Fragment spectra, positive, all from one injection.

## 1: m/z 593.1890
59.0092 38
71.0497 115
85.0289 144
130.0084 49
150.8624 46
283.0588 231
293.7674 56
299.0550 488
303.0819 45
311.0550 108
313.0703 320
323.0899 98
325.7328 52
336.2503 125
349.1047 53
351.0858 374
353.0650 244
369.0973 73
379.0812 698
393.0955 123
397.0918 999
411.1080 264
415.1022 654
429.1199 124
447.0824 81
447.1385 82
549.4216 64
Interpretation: Likely formula C28H32O14 ([M+H]+, ion C28H33O14+). This scan alone may not settle the call. Estimated probability 0.91. Retention time: 5.4 min.

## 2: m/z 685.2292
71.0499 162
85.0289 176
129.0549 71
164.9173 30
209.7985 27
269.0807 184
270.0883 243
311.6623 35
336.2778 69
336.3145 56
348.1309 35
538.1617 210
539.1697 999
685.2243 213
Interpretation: Precursor loses C6H10O4 to 539.1697. Low-mass fragments fit 129.0549 C6H9O3+, 85.0289 C4H5O2+, 71.0499 C4H7O+. Tentative formulas, best first: C26H41N2O19+ 0.18. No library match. Retention time: 5.8 min.

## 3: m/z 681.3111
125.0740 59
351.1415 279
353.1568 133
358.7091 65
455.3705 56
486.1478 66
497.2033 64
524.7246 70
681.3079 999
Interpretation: Ion formula probably C32H50NaO14+. Estimated probability 0.63. Retention time: 5.3 min.

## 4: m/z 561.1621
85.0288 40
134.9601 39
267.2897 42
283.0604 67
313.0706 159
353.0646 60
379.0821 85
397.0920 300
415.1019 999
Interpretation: Fragments: 415.1019 C21H19O9+, 397.0920 C21H17O8+, 379.0821 C21H15O7+, 353.0646 C19H13O7+, 313.0706 C17H13O6+, 283.0604 C16H11O5+. Likely formula C27H28O13 ([M+H]+, ion C27H29O13+). Likely class: Flavonoids. Estimated probability 0.95. Retention time: 5.2 min.
Structure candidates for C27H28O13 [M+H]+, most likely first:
- Apimaysin, CC1OC(c2c(O)cc3oc(-c4ccc(O)cc4)cc(=O)c3c2O)C(OC2OC(C)C(O)C(O)C2O)C(O)C1=O: 30%
- CC1OC(c2c(O)cc(O)c3c(=O)cc(-c4ccc(O)cc4)oc23)C(OC2OC(C)C(O)C(O)C2O)C(=O)C1O: 24%
- other: 46%

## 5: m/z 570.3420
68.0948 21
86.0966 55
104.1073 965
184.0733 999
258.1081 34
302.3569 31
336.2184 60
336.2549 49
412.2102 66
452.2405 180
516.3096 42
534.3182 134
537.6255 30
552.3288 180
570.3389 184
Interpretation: A weak lead: LPC 18:1;O3, C26H52NO10P, [M+H]+. Estimated probability 0.94. Retention time: 5.2 min.

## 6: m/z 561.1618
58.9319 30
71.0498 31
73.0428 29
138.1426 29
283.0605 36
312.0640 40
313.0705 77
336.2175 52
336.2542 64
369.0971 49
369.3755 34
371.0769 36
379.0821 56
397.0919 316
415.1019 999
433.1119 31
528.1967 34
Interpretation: Likely formula C27H28O13 ([M+H]+, ion C27H29O13+). Likely class: Flavonoids. Estimated probability 0.93. Retention time: 5.3 min.
Structure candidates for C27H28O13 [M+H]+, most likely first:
- Apimaysin, CC1OC(c2c(O)cc3oc(-c4ccc(O)cc4)cc(=O)c3c2O)C(OC2OC(C)C(O)C(O)C2O)C(O)C1=O: 30%
- CC1OC(c2c(O)cc(O)c3c(=O)cc(-c4ccc(O)cc4)oc23)C(OC2OC(C)C(O)C(O)C2O)C(=O)C1O: 24%
- other: 46%

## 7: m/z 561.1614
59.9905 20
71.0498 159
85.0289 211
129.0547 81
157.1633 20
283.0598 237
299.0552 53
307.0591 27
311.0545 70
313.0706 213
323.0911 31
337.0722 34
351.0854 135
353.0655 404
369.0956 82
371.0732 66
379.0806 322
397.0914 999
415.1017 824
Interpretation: Likely cassiaoccidentalin A, CC1OC(c2c(O)cc3oc(-c4ccc(O)cc4)cc(=O)c3c2O)C(OC2OC(C)C(O)C(O)C2O)C(=O)C1O or a close isomer (C27H28O13, [M+H]+). Likely class: Flavonoids. Estimated probability 0.87. Retention time: 5.1 min.
Structure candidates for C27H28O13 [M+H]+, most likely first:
- cassiaoccidentalin A, CC1OC(c2c(O)cc3oc(-c4ccc(O)cc4)cc(=O)c3c2O)C(OC2OC(C)C(O)C(O)C2O)C(=O)C1O: 16%
- CC1OC(c2c(O)cc(O)c3c(=O)cc(-c4ccc(O)cc4)oc23)C(OC2OC(C)C(O)C(O)C2O)C(=O)C1O: 4%
- other: 80%

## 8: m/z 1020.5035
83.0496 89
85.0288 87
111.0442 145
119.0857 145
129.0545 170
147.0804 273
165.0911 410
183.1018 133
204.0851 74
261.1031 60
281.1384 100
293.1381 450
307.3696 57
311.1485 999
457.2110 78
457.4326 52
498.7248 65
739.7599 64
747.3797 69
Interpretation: Low-mass fragments fit 119.0857 C9H11+, 111.0442 C6H7O2+, 85.0288 C4H5O2+, 83.0496 C5H7O+. No confident formula. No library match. Retention time: 5.7 min.

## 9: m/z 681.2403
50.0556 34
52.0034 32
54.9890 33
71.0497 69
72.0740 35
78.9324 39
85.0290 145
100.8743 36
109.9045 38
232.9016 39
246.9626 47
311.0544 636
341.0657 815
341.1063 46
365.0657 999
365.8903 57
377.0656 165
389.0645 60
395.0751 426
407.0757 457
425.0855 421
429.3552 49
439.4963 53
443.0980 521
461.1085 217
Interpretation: Ion formula probably C32H41O16+. This scan alone may not settle the call. Estimated probability 0.86. Retention time: 5.2 min.

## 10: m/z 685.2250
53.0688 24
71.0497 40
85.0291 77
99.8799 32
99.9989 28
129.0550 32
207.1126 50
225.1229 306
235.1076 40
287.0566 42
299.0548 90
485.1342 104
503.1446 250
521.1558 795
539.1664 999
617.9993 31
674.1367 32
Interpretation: Precursor loses C6H10O4 to 539.1664. Ion formula probably C33H37N2O14+. Estimated probability 0.65. Retention time: 5.1 min.

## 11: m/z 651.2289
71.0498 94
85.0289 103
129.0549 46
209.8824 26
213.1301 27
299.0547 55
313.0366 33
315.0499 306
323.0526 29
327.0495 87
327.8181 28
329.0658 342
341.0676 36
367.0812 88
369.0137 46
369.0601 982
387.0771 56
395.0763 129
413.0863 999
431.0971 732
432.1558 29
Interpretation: Assigned ions: 431.0971 C21H19O10+, 413.0863 C21H17O9+, 369.0601 C19H13O8+, 329.0658 C17H13O7+. Ion formula probably C31H39O15+. Estimated probability 0.76. Retention time: 5.8 min.

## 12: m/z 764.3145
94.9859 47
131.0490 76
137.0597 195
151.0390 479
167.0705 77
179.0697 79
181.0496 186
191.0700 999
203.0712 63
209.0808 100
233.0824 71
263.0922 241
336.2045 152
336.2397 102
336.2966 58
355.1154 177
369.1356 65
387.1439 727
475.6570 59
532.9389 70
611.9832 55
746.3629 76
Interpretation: Tentatively COc1cc(C2OC(c3cc(OC)c(OC(CO)C(O)c4ccc(OC5OC(CO)C(O)C(O)C5O)c(OC)c4)c(OC)c3)C3COCC23)ccc1O or a related isomer (C37H46O16, [M+NH4]+). Likely class: Lignan glycosides. Estimated probability 0.52. Retention time: 5.1 min.

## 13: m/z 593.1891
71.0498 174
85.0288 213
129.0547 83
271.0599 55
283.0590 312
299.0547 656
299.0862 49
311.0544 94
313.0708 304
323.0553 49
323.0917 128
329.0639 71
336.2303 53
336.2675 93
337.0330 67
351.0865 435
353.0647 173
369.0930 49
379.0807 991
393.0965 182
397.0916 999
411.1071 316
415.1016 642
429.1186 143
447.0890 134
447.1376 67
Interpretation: Likely formula C28H32O14 ([M+H]+, ion C28H33O14+). This scan alone may not settle the call. Estimated probability 0.92. Retention time: 5.4 min.

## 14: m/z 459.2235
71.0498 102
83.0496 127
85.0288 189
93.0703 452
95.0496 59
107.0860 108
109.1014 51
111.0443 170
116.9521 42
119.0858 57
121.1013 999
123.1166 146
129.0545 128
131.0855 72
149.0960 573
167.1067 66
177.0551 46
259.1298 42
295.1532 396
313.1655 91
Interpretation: Ion formula C22H35O10+; adduct and structure open. This scan alone may not settle the call. Estimated probability 0.91. Retention time: 5.3 min.

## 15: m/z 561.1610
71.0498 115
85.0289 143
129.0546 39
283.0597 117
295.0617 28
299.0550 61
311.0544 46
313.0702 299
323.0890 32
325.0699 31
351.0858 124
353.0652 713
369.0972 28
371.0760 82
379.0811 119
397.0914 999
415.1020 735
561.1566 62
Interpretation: Precursor loses C6H10O4 to 415.1020. Fragments: 415.1020 C21H19O9+, 397.0914 C21H17O8+. Likely formula C27H28O13 ([M+H]+, ion C27H29O13+). Likely class: Flavonoids. Estimated probability 0.92. Retention time: 5.1 min.
Structure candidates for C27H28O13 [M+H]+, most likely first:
- Apimaysin, CC1OC(c2c(O)cc3oc(-c4ccc(O)cc4)cc(=O)c3c2O)C(OC2OC(C)C(O)C(O)C2O)C(O)C1=O: 30%
- CC1OC(c2c(O)cc(O)c3c(=O)cc(-c4ccc(O)cc4)oc23)C(OC2OC(C)C(O)C(O)C2O)C(=O)C1O: 24%
- other: 46%

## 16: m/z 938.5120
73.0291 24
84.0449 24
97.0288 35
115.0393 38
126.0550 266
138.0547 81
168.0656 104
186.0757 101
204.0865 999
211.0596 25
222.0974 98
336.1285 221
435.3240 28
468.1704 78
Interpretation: Tentatively CC(=O)NC1C(OC2CCC3(C)C(CCC4(C)C3CC=C3C5CC(C)(C)C6CC5(C(=O)O6)C(O)CC34C)C2(C)C)OC(COC2OCC(O)C(O)C2OC2OCC(O)C(O)C2O)C(O)C1O or a related isomer (C48H75NO17, [M+H]+). Likely class: Prenol lipids. Estimated probability 0.53. Retention time: 5.8 min.
Structure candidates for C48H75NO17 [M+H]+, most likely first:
- CC(=O)NC1C(OC2CCC3(C)C(CCC4(C)C3CC=C3C5CC(C)(C)C6CC5(C(=O)O6)C(O)CC34C)C2(C)C)OC(COC2OCC(O)C(O)C2OC2OCC(O)C(O)C2O)C(O)C1O: 34%
- other: 66%

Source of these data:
Sample origin: Senegalia roemeriana
MS platform: Orbitrap Fusion
Setting: botanical garden, adult live plants
Project: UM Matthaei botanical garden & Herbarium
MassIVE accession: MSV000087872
